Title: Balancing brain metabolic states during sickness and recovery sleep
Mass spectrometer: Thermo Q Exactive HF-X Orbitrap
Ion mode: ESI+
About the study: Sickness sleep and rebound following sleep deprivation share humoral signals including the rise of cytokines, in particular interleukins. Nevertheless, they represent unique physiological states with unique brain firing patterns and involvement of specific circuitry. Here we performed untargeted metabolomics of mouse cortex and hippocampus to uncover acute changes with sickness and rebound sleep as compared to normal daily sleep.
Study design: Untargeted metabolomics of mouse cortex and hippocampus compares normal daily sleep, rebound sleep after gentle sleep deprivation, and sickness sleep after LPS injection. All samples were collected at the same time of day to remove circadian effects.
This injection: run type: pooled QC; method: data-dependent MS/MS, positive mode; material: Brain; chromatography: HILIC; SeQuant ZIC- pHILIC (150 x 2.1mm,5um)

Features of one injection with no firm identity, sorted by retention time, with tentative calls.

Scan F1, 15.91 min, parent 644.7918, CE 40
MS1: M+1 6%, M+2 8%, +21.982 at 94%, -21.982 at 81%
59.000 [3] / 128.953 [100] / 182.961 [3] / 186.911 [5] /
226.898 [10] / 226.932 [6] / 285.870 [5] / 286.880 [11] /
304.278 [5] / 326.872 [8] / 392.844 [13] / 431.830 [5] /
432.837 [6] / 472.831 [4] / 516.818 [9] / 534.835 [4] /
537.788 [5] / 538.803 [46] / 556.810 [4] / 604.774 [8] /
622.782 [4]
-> Likely inorganic or metal-containing ion.

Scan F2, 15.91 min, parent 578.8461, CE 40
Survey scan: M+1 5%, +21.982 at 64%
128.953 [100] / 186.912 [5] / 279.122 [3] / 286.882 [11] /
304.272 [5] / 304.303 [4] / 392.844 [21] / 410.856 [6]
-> Likely inorganic or metal-containing ion.

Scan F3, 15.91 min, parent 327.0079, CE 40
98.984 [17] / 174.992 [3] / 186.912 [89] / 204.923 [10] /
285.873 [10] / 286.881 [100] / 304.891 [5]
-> Tentative composition C9H19Cl3O4P+. Some main peaks are unassigned, so the spectrum may be mixed. The spectrum may be mixed.

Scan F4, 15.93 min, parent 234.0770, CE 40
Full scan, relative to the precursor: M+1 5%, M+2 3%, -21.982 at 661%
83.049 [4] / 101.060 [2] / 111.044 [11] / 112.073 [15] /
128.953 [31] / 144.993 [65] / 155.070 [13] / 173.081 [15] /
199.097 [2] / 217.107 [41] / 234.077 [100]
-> Tentative composition C7H17NNaO4S+.

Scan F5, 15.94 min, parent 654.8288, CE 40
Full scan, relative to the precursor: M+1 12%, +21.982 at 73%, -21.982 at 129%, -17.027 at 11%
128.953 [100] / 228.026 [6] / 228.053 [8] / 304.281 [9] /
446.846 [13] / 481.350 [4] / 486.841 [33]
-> Likely inorganic or metal-containing ion.

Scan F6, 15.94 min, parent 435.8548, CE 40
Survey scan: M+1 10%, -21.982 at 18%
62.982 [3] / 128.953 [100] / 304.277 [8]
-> Likely inorganic or metal-containing ion.

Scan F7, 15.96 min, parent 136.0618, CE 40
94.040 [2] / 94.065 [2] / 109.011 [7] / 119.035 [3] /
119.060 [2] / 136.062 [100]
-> Composition C5H6N5+; not identified further. The spectrum may be mixed.

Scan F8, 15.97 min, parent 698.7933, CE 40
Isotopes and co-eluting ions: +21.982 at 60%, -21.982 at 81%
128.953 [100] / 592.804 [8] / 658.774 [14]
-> Likely inorganic or metal-containing ion.

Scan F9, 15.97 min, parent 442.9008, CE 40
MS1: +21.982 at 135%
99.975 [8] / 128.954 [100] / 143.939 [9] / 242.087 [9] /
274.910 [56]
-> Likely inorganic or metal-containing ion.

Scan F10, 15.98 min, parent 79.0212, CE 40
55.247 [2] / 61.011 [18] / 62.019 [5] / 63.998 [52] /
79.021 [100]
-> Tentatively Dimethyl sulfoxide, C[S+](C)[O-] (C2H6OS, [M+H]+).
Chance of each structure for C2H6OS [M+H]+: Dimethyl sulfoxide, C[S+](C)[O-] 0.65; something else 0.35

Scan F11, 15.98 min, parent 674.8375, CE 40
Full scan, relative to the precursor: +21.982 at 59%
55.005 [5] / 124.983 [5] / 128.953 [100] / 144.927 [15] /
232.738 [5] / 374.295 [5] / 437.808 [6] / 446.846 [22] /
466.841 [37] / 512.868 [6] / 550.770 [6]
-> Likely inorganic or metal-containing ion.

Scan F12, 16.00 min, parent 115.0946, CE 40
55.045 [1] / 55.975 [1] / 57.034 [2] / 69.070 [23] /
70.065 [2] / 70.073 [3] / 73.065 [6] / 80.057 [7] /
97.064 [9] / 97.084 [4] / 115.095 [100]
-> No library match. Formula: undetermined. The spectrum may be mixed.

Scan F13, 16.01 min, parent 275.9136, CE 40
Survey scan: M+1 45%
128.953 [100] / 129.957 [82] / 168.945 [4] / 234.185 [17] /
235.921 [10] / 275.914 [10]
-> Likely inorganic or metal-containing ion.

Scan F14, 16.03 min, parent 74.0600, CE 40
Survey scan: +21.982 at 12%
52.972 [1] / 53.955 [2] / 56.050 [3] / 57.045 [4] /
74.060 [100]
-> Likely formula C3H7NO ([M+H]+, ion C3H8NO+).

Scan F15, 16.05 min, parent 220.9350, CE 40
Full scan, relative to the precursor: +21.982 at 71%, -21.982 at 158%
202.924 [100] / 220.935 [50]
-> Likely inorganic or metal-containing ion.

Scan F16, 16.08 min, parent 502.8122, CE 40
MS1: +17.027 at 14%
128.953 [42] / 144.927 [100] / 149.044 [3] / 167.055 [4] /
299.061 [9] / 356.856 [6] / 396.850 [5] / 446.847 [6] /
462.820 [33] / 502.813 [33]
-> Likely inorganic or metal-containing ion.

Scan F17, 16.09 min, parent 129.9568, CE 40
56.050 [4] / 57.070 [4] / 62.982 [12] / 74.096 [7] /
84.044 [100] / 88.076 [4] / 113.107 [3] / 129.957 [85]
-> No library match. Formula: undetermined. The spectrum may be mixed.

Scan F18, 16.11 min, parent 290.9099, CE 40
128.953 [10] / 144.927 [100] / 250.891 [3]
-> Likely inorganic or metal-containing ion. The spectrum may be mixed.

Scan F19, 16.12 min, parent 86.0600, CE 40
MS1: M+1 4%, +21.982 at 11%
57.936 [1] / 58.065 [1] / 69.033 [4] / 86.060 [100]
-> Likely formula C4H7NO ([M+H]+, ion C4H8NO+).
Chance of each structure for C4H7NO [M+H]+: Methacrylamide, C=C(C)C(N)=O 0.30; 2-aminocyclopropane-1-carbaldehyde, NC1CC1C=O 0.04; 2-(aminomethyl)prop-2-enal, C=C(C=O)CN 0.04; cyclopropanecarboxamide, NC(=O)C1CC1 0.03; something else 0.59

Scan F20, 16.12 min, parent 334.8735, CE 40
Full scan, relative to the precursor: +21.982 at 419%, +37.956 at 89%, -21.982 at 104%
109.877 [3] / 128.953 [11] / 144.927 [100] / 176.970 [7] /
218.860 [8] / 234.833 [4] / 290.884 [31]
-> Likely inorganic or metal-containing ion.

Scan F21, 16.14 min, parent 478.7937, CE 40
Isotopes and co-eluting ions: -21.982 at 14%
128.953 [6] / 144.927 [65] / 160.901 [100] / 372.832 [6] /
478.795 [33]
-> Likely inorganic or metal-containing ion.

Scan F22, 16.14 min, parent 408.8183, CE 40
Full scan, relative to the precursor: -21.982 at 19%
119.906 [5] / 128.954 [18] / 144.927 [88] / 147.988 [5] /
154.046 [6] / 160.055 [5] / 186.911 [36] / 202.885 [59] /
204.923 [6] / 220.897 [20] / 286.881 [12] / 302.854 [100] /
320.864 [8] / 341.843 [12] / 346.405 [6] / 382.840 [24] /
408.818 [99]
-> Likely inorganic or metal-containing ion.
